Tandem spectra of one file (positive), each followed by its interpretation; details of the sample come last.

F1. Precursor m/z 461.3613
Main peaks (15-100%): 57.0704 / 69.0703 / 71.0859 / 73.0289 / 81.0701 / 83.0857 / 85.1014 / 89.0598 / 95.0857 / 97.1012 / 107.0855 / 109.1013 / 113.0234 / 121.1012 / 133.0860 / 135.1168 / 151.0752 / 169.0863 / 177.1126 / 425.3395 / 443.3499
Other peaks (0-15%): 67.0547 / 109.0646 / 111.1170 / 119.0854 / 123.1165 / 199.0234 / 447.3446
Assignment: Precursor loses H2O to 443.3499, 2 H2O to 425.3395. Ion formula probably C29H49O4+. This scan alone may not settle the call. Observed at 5.2 min.

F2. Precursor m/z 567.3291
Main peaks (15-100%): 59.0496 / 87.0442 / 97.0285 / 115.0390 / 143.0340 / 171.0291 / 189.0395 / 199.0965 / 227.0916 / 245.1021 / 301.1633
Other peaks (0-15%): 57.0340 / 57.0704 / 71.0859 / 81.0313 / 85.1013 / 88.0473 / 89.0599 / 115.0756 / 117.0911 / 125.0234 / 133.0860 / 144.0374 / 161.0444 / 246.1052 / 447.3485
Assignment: Fragments with one fitting formula: 115.0390 C5H7O3+, 89.0599 C4H9O2+, 87.0442 C4H7O2+, 59.0496 C3H7O+, 57.0704 C4H9+. Candidate ion formulas, none certain: C32H48NaO7+, score 0.21; C34H47O7+, score 0.11. Observed at 5.2 min.

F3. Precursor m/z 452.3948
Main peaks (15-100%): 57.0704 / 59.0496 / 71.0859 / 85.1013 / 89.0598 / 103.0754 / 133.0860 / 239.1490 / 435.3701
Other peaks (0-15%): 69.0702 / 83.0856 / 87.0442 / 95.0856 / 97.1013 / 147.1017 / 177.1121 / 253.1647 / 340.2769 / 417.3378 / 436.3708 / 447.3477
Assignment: Precursor loses NH3 to 435.3701. Peaks explained: 103.0754 C5H11O2+, 71.0859 C5H11+, 57.0704 C4H9+. Ion formula probably C24H54NO6+. Observed at 5.2 min.
Possible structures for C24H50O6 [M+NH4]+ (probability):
  CCCCCCCCCCCCCOCCOCCOCCOCCOCCOC: 0.26
  CCCCCCCCCCCCCCOCCOCCOCCOCCOCCO: 0.05
  other: 0.69

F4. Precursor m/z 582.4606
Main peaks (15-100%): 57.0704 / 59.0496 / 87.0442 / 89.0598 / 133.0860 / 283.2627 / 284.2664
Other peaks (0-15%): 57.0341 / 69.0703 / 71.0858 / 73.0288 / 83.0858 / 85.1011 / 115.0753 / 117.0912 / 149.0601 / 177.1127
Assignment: [M+NH4]+ of C30H60O9; a weak lead is CCCCCCCCCCCCCCCC(=O)OCCOCCOCCOCCOCCOCCOCCO or something close to it. This scan alone may not settle the call. Observed at 5.3 min.
Possible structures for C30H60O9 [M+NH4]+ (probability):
  CCCCCCCCCCCCCCCC(=O)OCCOCCOCCOCCOCCOCCOCCO: 0.61
  other: 0.39

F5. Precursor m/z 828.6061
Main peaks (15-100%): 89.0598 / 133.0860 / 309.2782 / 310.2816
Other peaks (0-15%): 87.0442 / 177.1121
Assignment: Fragment formulas: 309.2782 C20H37O2+, 177.1121 C8H17O4+, 133.0860 C6H13O3+, 89.0598 C4H9O2+. [M+NH4]+ of C42H82O14; a weak lead is CCCCCCCCC=CCCCCCCCC(=O)OCCOCCOCCOCCOCCOCCOCCOCCOCCOCCOCCOCCO or something close to it. Observed at 5.3 min.
Possible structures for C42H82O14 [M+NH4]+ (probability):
  CCCCCCCCC=CCCCCCCCC(=O)OCCOCCOCCOCCOCCOCCOCCOCCOCCOCCOCCOCCO: 0.69
  other: 0.31

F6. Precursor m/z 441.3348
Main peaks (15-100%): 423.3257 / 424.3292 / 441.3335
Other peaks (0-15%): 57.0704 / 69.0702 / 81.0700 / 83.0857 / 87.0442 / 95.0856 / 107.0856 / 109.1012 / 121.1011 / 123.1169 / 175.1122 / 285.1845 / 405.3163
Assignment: Precursor loses H2O to 423.3257. Fragment formulas: 423.3257 C29H43O2+, 285.1845 C19H25O2+, 109.1012 C8H13+, 95.0856 C7H11+. Likely formula C29H44O3 ([M+H]+, ion C29H45O3+). Observed at 5.2 min.

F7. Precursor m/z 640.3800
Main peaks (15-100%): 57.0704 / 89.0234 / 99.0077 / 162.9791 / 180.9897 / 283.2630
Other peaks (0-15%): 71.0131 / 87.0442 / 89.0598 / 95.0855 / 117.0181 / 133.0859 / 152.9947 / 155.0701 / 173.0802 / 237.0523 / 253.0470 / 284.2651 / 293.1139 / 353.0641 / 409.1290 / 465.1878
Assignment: Fragments with one fitting formula: 99.0077 C4H3O3+, 89.0598 C4H9O2+, 89.0234 C3H5O3+, 87.0442 C4H7O2+, 57.0704 C4H9+. Observed at 5.2 min.

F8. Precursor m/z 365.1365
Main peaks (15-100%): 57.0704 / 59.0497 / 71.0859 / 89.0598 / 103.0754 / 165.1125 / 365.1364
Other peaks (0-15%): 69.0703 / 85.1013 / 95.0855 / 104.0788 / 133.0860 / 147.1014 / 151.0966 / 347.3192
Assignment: Ion formula probably C20H22NaO5+. This ion alone may not settle the call. Observed at 5.2 min.

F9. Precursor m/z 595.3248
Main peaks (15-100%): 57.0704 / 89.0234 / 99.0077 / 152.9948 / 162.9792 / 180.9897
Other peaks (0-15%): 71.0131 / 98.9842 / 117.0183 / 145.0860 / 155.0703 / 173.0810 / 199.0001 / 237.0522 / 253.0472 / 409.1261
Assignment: Assigned ions: 180.9897 C4H6O6P+, 99.0077 C4H3O3+, 89.0234 C3H5O3+. Ion formula probably C28H52O11P+. Observed at 5.2 min.

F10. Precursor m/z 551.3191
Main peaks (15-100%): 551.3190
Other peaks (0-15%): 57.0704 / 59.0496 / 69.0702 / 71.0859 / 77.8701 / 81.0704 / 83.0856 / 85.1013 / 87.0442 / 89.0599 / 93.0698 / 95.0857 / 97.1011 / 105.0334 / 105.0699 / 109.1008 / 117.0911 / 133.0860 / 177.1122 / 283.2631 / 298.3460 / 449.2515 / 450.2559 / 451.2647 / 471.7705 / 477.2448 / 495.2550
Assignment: Precursor loses C4H8 to 495.2550. Fragments: 477.2448 C24H38NaO8+, 283.2631 C18H35O2+, 89.0599 C4H9O2+. Likely formula C28H48O9 ([M+Na]+, ion C28H48NaO9+). Observed at 5.2 min.

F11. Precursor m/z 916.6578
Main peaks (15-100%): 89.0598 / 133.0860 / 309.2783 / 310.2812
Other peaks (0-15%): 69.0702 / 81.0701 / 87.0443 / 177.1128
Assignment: Fragment formulas: 309.2783 C20H37O2+, 133.0860 C6H13O3+, 89.0598 C4H9O2+. Likely CCCCCCCCC=CCCCCCCCC(=O)OCCOCCOCCOCCOCCOCCOCCOCCOCCOCCOCCOCCOCCOCCO or a close isomer (C46H90O16, [M+NH4]+). Observed at 5.2 min.
Possible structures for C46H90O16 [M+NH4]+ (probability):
  CCCCCCCCC=CCCCCCCCC(=O)OCCOCCOCCOCCOCCOCCOCCOCCOCCOCCOCCOCCOCCOCCO: 0.74
  other: 0.26

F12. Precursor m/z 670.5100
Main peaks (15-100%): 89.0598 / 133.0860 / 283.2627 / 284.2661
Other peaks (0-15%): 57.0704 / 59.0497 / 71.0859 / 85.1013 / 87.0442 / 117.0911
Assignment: Assigned ions: 283.2627 C18H35O2+, 133.0860 C6H13O3+, 89.0598 C4H9O2+, 71.0859 C5H11+, 59.0497 C3H7O+, 57.0704 C4H9+. [M+NH4]+ of C34H68O11; a weak lead is CCCCCCCCCCCCCCCC(=O)OCCOCCOCCOCCOCCOCCOCCOCCOCCO or something close to it. Observed at 5.2 min.
Possible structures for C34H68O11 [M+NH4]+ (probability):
  CCCCCCCCCCCCCCCC(=O)OCCOCCOCCOCCOCCOCCOCCOCCOCCO: 0.67
  other: 0.33

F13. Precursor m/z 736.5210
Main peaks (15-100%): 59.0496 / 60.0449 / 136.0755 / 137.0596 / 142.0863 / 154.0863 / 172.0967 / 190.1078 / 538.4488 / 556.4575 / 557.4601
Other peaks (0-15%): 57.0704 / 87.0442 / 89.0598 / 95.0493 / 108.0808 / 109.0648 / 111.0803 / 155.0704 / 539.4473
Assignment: Precursor loses C6H12O6 to 556.4575. Assigned ions: 556.4575 C32H62NO6+, 172.0967 C8H14NO3+, 154.0863 C8H12NO2+, 60.0449 C2H6NO+. Ion formula probably C38H74NO12+. Observed at 5.2 min.

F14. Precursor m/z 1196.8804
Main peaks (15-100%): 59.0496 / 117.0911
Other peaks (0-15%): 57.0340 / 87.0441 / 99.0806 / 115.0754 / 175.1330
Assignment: Peaks explained: 175.1330 C9H19O3+, 117.0911 C6H13O2+, 59.0496 C3H7O+, 57.0340 C3H5O+. [M+NH4]+ of C60H122O21; best candidate, uncertain: CC(O)COC(C)COC(C)COC(C)COC(C)COC(C)COC(C)COC(C)COC(C)COC(C)COC(C)COC(C)COC(C)COC(C)COC(C)COC(C)COC(C)COC(C)COC(C)COC(C)CO. Observed at 5.2 min.
Possible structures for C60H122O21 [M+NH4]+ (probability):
  CC(O)COC(C)COC(C)COC(C)COC(C)COC(C)COC(C)COC(C)COC(C)COC(C)COC(C)COC(C)COC(C)COC(C)COC(C)COC(C)COC(C)COC(C)COC(C)COC(C)CO: 0.53
  other: 0.47

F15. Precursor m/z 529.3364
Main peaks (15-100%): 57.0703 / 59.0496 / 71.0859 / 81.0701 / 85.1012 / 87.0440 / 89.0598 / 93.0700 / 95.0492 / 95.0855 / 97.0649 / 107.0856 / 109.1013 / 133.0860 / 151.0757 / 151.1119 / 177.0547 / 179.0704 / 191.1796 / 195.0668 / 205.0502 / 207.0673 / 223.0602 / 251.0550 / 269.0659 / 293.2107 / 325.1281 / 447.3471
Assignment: Fragments with one fitting formula: 95.0855 C7H11+, 89.0598 C4H9O2+, 85.1012 C6H13+, 71.0859 C5H11+, 57.0703 C4H9+. Commonly read as 89.0598 (polyethylene glycol unit), though other structures fit. Observed at 5.2 min.

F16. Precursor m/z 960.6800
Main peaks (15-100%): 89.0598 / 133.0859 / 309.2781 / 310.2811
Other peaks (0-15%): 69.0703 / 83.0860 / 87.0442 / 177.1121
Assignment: Fragments with one fitting formula: 89.0598 C4H9O2+, 87.0442 C4H7O2+, 83.0860 C6H11+, 69.0703 C5H9+. Commonly read as 89.0598 (polyethylene glycol unit), though other structures fit. Observed at 5.2 min.

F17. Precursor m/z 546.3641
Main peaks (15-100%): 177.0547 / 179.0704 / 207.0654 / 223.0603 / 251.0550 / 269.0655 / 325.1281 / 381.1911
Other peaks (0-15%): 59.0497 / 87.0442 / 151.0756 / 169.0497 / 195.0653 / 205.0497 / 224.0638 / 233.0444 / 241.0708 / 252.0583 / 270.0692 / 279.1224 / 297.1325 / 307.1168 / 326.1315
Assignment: Main product ions: 269.0655 C12H13O7+, 251.0550 C12H11O6+, 223.0603 C11H11O5+, 207.0654 C11H11O4+, 179.0704 C10H11O3+, 177.0547 C10H9O3+. Likely formula C28H48O9 ([M+NH4]+, ion C28H52NO9+). Observed at 5.2 min.

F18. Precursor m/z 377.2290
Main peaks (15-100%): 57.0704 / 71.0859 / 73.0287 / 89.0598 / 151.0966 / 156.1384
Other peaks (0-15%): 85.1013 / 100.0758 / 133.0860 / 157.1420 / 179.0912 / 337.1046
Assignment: Fragments with one fitting formula: 156.1384 C9H18NO+, 89.0598 C4H9O2+, 73.0287 C3H5O2+, 71.0859 C5H11+, 57.0704 C4H9+. Commonly read as 89.0598 (polyethylene glycol unit), though other structures fit. Candidate ion formulas, none certain: C17H33N2O7+, score 0.10. Observed at 5.2 min.

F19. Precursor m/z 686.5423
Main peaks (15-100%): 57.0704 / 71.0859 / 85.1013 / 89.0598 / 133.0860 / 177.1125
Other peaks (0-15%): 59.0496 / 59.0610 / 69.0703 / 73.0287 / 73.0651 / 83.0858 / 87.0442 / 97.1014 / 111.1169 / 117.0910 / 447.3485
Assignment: Fragment formulas: 133.0860 C6H13O3+, 89.0598 C4H9O2+, 71.0859 C5H11+. [M+NH4]+ of C35H72O11; a weak lead is CCCCCCCCCCCCCCCOCCOCCOCCOCCOCCOCCOCCOCCOCCOCCO or something close to it. Likely class: Organooxygen compounds. Observed at 5.3 min.
Possible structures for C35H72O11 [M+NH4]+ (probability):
  CCCCCCCCCCCCCCCOCCOCCOCCOCCOCCOCCOCCOCCOCCOCCO: 0.40
  other: 0.60

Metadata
Source: Homo sapiens
Instrument: Q Exactive
Study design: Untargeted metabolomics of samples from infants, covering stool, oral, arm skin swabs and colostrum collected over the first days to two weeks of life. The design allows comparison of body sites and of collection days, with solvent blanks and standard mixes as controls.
This injection: extract: ethanol-water (9:1); time: day 1; material: arm skin swab; method: C18 reverse phase, positive ESI, Q Exactive
Accession: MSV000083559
